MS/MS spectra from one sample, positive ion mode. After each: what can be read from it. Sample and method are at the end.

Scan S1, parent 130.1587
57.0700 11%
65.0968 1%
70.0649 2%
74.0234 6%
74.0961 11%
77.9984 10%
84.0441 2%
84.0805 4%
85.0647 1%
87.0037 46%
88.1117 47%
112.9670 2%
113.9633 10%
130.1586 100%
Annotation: Ion formula C8H20N+; adduct and structure open. It comes off at 6.8 min.

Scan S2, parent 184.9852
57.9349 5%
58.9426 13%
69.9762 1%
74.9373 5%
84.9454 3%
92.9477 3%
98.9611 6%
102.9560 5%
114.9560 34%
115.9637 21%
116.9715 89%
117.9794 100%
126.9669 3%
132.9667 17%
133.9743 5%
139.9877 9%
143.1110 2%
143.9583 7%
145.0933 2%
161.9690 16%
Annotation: Reads as inorganic or metal-containing ion. It comes off at 6.8 min.

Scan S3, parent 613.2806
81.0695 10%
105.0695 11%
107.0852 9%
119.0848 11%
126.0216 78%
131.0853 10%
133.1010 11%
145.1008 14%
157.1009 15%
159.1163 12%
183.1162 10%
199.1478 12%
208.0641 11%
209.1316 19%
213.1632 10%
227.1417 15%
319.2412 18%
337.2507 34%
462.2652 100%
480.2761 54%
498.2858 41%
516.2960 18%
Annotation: Tentatively 3-Sulfocholyltaurine, CC(CCC(=O)NCCS(=O)(=O)O)C1CCC2C3C(O)CC4CC(OS(=O)(=O)O)CCC4(C)C3CC(O)C12C or a related isomer (C26H45NO10S2, [M+NH4]+). It comes off at 6.9 min.
Chance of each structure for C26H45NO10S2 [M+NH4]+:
- 3-Sulfocholyltaurine, CC(CCC(=O)NCCS(=O)(=O)O)C1CCC2C3C(O)CC4CC(OS(=O)(=O)O)CCC4(C)C3CC(O)C12C: 0.26
- CC(CCC(=O)NCCS(=O)(=O)O)C1CCC2C3C(OS(=O)(=O)O)CC4CC(O)CCC4(C)C3CC(O)C12C: 0.16
- other: 0.58
Assigned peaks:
- 81.0695 C6H9+
- 105.0695 C8H9+
- 107.0852 C8H11+
- 119.0848 C9H11+
- 126.0216 C2H8NO3S+
- 131.0853 C10H11+
- 133.1010 C10H13+
- 145.1008 C11H13+
- 157.1009 C12H13+
- 159.1163 C12H15+
- 183.1162 C14H15+
- 199.1478 C15H19+
- 208.0641 C7H14NO4S+
- 213.1632 C16H21+
- 516.2960 C26H46NO7S+ loss of H3NO3S

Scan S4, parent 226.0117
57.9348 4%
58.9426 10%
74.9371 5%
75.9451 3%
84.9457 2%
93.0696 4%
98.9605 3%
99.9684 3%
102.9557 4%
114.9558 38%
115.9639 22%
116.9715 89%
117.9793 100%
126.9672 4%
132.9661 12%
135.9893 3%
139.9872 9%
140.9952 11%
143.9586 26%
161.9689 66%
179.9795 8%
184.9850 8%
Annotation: Reads as inorganic or metal-containing ion. It comes off at 6.9 min.

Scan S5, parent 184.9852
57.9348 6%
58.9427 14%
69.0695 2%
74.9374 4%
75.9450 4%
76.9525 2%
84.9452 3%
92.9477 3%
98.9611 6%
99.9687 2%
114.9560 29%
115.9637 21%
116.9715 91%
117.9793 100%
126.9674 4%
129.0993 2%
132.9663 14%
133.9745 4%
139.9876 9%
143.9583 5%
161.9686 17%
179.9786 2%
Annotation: Reads as inorganic or metal-containing ion. It comes off at 6.9 min.

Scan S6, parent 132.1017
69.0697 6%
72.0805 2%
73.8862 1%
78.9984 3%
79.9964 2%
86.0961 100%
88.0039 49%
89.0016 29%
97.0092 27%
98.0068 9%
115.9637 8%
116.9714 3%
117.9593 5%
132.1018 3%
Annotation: Likely formula C6H13NO2 ([M+H]+, ion C6H14NO2+). Some main peaks are unassigned, so the spectrum may be mixed. It comes off at 6.9 min.

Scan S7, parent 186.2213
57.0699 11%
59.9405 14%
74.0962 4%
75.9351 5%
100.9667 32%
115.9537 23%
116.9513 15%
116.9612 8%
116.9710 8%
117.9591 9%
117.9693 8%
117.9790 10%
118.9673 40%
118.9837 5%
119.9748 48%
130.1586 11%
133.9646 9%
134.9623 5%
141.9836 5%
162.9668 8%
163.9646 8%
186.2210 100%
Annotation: Tentative composition C12H28N+. This scan alone may not settle the call. Some main peaks are unassigned, so the spectrum may be mixed. It comes off at 6.9 min.

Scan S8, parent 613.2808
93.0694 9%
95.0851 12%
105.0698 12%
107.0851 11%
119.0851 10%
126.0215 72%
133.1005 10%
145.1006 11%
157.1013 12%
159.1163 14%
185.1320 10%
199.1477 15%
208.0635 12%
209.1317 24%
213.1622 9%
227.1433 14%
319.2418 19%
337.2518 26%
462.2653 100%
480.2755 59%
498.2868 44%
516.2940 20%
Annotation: Tentatively 3-Sulfocholyltaurine, CC(CCC(=O)NCCS(=O)(=O)O)C1CCC2C3C(O)CC4CC(OS(=O)(=O)O)CCC4(C)C3CC(O)C12C or a related isomer (C26H45NO10S2, [M+NH4]+). Class: Steroids and steroid derivatives. It comes off at 6.9 min.
Chance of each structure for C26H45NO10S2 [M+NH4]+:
- 3-Sulfocholyltaurine, CC(CCC(=O)NCCS(=O)(=O)O)C1CCC2C3C(O)CC4CC(OS(=O)(=O)O)CCC4(C)C3CC(O)C12C: 0.26
- CC(CCC(=O)NCCS(=O)(=O)O)C1CCC2C3C(OS(=O)(=O)O)CC4CC(O)CCC4(C)C3CC(O)C12C: 0.16
- other: 0.58
Assigned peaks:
- 93.0694 C7H9+
- 95.0851 C7H11+
- 105.0698 C8H9+
- 107.0851 C8H11+
- 119.0851 C9H11+
- 126.0215 C2H8NO3S+
- 133.1005 C10H13+
- 145.1006 C11H13+
- 157.1013 C12H13+
- 159.1163 C12H15+
- 185.1320 C14H17+
- 199.1477 C15H19+
- 208.0635 C7H14NO4S+
- 227.1433 C16H19O+

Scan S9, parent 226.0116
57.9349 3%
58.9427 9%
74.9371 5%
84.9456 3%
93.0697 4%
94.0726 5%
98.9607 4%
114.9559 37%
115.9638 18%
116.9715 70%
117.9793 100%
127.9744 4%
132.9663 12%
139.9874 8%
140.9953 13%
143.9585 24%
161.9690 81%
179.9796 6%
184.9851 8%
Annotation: Reads as inorganic or metal-containing ion. It comes off at 6.9 min.

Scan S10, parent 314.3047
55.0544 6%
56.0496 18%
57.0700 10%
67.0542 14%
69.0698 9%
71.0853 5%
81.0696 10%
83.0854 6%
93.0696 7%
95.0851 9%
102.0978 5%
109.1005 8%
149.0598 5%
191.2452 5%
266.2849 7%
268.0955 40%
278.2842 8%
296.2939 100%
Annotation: Tentative composition C19H40NO2+. This scan alone may not settle the call. It comes off at 6.9 min.
Assigned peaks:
- 55.0544 C4H7+
- 56.0496 C3H6N+
- 57.0700 C4H9+
- 67.0542 C5H7+
- 69.0698 C5H9+
- 71.0853 C5H11+
- 81.0696 C6H9+
- 83.0854 C6H11+
- 93.0696 C7H9+
- 95.0851 C7H11+
- 109.1005 C8H13+
- 266.2849 C18H36N+ loss of CH4O2
- 278.2842 C19H36N+ loss of 2 H2O
- 296.2939 C19H38NO+ loss of H2O

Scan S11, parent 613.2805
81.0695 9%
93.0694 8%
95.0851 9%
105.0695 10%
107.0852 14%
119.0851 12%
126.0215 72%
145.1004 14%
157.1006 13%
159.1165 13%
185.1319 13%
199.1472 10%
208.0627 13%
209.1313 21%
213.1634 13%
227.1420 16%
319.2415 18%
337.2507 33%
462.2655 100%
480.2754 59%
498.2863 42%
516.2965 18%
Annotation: Tentatively 3-Sulfocholyltaurine, CC(CCC(=O)NCCS(=O)(=O)O)C1CCC2C3C(O)CC4CC(OS(=O)(=O)O)CCC4(C)C3CC(O)C12C or a related isomer (C26H45NO10S2, [M+NH4]+). Class: Steroids and steroid derivatives. It comes off at 7.0 min.
Chance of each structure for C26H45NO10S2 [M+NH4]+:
- 3-Sulfocholyltaurine, CC(CCC(=O)NCCS(=O)(=O)O)C1CCC2C3C(O)CC4CC(OS(=O)(=O)O)CCC4(C)C3CC(O)C12C: 0.26
- CC(CCC(=O)NCCS(=O)(=O)O)C1CCC2C3C(OS(=O)(=O)O)CC4CC(O)CCC4(C)C3CC(O)C12C: 0.16
- other: 0.58
Assigned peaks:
- 81.0695 C6H9+
- 93.0694 C7H9+
- 95.0851 C7H11+
- 105.0695 C8H9+
- 107.0852 C8H11+
- 119.0851 C9H11+
- 126.0215 C2H8NO3S+
- 145.1004 C11H13+
- 157.1006 C12H13+
- 159.1165 C12H15+
- 185.1319 C14H17+
- 199.1472 C15H19+
- 213.1634 C16H21+
- 516.2965 C26H46NO7S+ loss of H3NO3S

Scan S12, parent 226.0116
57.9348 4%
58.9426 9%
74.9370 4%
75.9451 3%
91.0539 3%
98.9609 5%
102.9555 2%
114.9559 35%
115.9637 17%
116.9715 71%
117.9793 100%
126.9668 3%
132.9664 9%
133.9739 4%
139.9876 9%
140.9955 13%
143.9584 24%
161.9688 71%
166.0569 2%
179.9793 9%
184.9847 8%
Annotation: Reads as inorganic or metal-containing ion. It comes off at 7.0 min.

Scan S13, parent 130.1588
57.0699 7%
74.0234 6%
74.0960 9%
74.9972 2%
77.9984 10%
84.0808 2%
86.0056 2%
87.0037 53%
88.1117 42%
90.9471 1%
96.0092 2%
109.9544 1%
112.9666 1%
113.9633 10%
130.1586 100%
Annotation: Ion formula C8H20N+; adduct and structure open. It comes off at 7.0 min.

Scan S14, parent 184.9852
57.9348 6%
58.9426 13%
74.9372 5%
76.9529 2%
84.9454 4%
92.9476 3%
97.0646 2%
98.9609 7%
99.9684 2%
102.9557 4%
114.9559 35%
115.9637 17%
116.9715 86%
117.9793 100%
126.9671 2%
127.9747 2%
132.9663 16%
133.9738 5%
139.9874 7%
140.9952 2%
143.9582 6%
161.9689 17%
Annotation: Reads as inorganic or metal-containing ion. It comes off at 7.0 min.

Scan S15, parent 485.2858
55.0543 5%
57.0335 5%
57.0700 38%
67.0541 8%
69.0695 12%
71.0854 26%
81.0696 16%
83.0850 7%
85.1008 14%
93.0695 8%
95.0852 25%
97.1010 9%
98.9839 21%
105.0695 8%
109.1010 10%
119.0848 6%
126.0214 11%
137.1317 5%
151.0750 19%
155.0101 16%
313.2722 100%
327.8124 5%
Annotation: Tentatively the lipid LPG 16:0 (C22H45O9P, [M+H]+). This scan alone may not settle the call. It comes off at 7.0 min.
Assigned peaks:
- 55.0543 C4H7+
- 57.0335 C3H5O+
- 57.0700 C4H9+
- 67.0541 C5H7+
- 69.0695 C5H9+
- 71.0854 C5H11+
- 81.0696 C6H9+
- 83.0850 C6H11+
- 85.1008 C6H13+
- 93.0695 C7H9+
- 95.0852 C7H11+
- 97.1010 C7H13+
- 98.9839 H4O4P+
- 105.0695 C8H9+
- 109.1010 C8H13+
- 119.0848 C9H11+
- 137.1317 C10H17+
- 151.0750 C9H11O2+
- 155.0101 C3H8O5P+
- 313.2722 C19H37O3+

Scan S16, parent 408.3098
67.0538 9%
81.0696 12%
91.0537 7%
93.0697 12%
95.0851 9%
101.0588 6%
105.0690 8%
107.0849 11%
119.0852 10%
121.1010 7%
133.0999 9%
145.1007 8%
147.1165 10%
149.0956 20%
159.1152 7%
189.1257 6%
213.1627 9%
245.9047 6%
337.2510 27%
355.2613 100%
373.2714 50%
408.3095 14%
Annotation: Tentatively 7alpha-hydroxy-3-oxo-5beta-cholan-24-oate, CC(CCC(=O)O)C1CCC2C3C(O)CC4CC(=O)CCC4(C)C3CCC12C or a related isomer (C24H38O4, [M+NH4]+). Class: Steroids and steroid derivatives. It comes off at 7.0 min.
Chance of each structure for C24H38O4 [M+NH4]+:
- 12alpha-hydroxy-3-oxo-5beta-cholan-24-oate, CC(CCC(=O)O)C1CCC2C3CCC4CC(=O)CCC4(C)C3CC(O)C12C: 0.21
- 7alpha-hydroxy-3-oxo-5beta-cholan-24-oate, CC(CCC(=O)O)C1CCC2C3C(O)CC4CC(=O)CCC4(C)C3CCC12C: 0.20
- 6beta-Hydroxy-3-oxo-5beta-cholan-24-oic Acid, CC(CCC(=O)O)C1CCC2C3CC(O)C4CC(=O)CCC4(C)C3CCC12C: 0.05
- other: 0.54
Assigned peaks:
- 67.0538 C5H7+
- 81.0696 C6H9+
- 91.0537 C7H7+
- 93.0697 C7H9+
- 95.0851 C7H11+
- 101.0588 C5H9O2+
- 105.0690 C8H9+
- 107.0849 C8H11+
- 119.0852 C9H11+
- 121.1010 C9H13+
- 133.0999 C10H13+
- 145.1007 C11H13+
- 147.1165 C11H15+
- 149.0956 C10H13O+
- 159.1152 C12H15+
- 189.1257 C13H17O+
- 213.1627 C16H21+
- 337.2510 C24H33O+ loss of H9NO3
- 355.2613 C24H35O2+ loss of 2 H2O + NH3
- 373.2714 C24H37O3+ loss of H2O + NH3
- 408.3095 precursor

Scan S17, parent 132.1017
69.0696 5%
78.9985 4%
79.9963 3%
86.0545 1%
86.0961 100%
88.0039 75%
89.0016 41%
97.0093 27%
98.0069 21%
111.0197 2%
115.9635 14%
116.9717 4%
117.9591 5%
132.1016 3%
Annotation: Likely formula C6H13NO2 ([M+H]+, ion C6H14NO2+). Some main peaks are unassigned, so the spectrum may be mixed. It comes off at 7.0 min.

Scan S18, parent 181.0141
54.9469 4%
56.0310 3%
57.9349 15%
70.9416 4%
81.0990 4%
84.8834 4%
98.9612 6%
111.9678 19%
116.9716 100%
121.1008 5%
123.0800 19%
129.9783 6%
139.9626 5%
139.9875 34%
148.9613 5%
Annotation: Reads as inorganic or metal-containing ion. It comes off at 7.0 min.

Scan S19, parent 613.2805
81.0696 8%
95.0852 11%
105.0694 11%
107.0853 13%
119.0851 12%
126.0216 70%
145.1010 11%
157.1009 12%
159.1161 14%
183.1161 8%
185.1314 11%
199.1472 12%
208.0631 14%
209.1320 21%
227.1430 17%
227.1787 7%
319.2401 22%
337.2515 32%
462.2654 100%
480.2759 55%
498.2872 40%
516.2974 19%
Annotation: Tentatively 3-Sulfocholyltaurine, CC(CCC(=O)NCCS(=O)(=O)O)C1CCC2C3C(O)CC4CC(OS(=O)(=O)O)CCC4(C)C3CC(O)C12C or a related isomer (C26H45NO10S2, [M+NH4]+). It comes off at 7.0 min.
Chance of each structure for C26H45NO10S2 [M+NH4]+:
- 3-Sulfocholyltaurine, CC(CCC(=O)NCCS(=O)(=O)O)C1CCC2C3C(O)CC4CC(OS(=O)(=O)O)CCC4(C)C3CC(O)C12C: 0.26
- CC(CCC(=O)NCCS(=O)(=O)O)C1CCC2C3C(OS(=O)(=O)O)CC4CC(O)CCC4(C)C3CC(O)C12C: 0.16
- other: 0.58
Assigned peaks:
- 81.0696 C6H9+
- 95.0852 C7H11+
- 105.0694 C8H9+
- 107.0853 C8H11+
- 119.0851 C9H11+
- 126.0216 C2H8NO3S+
- 145.1010 C11H13+
- 157.1009 C12H13+
- 159.1161 C12H15+
- 183.1161 C14H15+
- 185.1314 C14H17+
- 199.1472 C15H19+
- 227.1430 C16H19O+
- 227.1787 C17H23+
- 516.2974 C26H46NO7S+ loss of H3NO3S

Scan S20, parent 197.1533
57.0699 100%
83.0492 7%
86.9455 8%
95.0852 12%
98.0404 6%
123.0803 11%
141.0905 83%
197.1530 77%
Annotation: Tentative composition C12H21O2+. This scan alone may not settle the call. It comes off at 7.1 min.
Chance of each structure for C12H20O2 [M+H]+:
- 2-tert-butyl-5,5-dimethylcyclohexane-1,3-dione, CC1(C)CC(=O)C(C(C)(C)C)C(=O)C1: 0.24
- 5,5-dimethyl-3-(2-methylpropoxy)cyclohex-2-en-1-one, CC(C)COC1=CC(=O)CC(C)(C)C1: 0.03
- other: 0.73
Assigned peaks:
- 57.0699 C4H9+
- 83.0492 C5H7O+
- 95.0852 C7H11+
- 123.0803 C8H11O+ loss of C4H10O
- 141.0905 C8H13O2+ loss of C4H8
- 197.1530 precursor

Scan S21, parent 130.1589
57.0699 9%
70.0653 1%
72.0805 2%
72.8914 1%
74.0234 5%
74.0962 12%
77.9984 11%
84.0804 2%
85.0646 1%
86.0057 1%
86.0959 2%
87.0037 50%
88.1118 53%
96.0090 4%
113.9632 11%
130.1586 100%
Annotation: Ion formula C8H20N+; adduct and structure open. It comes off at 7.1 min.

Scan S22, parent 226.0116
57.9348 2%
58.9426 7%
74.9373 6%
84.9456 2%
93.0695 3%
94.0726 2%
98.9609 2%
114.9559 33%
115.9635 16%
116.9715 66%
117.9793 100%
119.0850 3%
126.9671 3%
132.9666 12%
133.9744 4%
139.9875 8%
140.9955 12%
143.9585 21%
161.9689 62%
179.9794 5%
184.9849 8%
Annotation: Reads as inorganic or metal-containing ion. It comes off at 7.1 min.

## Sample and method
Organism or sample type: Mus musculus
Mass spectrometer: Q Exactive
Study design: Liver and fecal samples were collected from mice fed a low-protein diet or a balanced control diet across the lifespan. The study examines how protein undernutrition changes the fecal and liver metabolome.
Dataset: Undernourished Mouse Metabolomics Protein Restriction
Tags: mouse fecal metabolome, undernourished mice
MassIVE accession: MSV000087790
